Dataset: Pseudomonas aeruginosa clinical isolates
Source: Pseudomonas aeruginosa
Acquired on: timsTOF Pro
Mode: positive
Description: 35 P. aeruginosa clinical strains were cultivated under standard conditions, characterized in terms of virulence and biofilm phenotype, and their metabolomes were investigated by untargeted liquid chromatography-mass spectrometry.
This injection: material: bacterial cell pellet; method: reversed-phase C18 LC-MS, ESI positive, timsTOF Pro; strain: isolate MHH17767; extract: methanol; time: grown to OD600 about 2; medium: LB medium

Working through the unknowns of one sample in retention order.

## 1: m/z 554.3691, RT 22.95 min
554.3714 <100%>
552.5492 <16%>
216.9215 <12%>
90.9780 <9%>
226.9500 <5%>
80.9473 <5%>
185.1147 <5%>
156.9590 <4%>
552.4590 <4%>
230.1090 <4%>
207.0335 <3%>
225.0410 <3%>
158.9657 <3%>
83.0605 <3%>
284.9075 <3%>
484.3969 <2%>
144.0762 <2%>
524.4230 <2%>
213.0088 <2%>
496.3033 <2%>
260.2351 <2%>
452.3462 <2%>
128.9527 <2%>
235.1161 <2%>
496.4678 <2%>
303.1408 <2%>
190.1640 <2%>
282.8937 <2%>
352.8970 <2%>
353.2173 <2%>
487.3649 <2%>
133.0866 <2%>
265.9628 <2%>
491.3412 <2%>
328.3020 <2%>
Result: Small ions: 144.0762 C5H10N3O2+, 133.0866 C6H13O3+, 83.0605 C4H7N2+. No formula scored well. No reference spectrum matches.

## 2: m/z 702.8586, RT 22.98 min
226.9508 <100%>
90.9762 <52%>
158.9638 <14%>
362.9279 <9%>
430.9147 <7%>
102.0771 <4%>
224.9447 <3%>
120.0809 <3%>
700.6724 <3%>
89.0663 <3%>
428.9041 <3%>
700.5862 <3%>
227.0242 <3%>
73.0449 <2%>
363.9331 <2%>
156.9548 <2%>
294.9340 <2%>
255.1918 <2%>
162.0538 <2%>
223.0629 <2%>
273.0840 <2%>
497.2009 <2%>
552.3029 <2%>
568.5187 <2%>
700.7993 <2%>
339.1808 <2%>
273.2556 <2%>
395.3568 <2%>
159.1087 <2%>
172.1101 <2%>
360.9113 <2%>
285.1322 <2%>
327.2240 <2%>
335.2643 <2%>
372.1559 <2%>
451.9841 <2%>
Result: Probably not a sample metabolite as such: salt cluster ion, C7H14O21P2Na9+. This scan alone may not settle the call.

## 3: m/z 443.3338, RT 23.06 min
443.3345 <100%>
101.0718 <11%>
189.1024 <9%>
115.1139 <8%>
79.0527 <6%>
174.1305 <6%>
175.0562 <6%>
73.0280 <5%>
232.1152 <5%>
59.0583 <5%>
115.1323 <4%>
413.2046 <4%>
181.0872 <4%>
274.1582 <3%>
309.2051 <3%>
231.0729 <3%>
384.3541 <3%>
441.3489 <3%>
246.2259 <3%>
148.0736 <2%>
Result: Small ions: 101.0718 C4H9N2O+, 73.0280 C3H5O2+. No formula scored well. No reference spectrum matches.
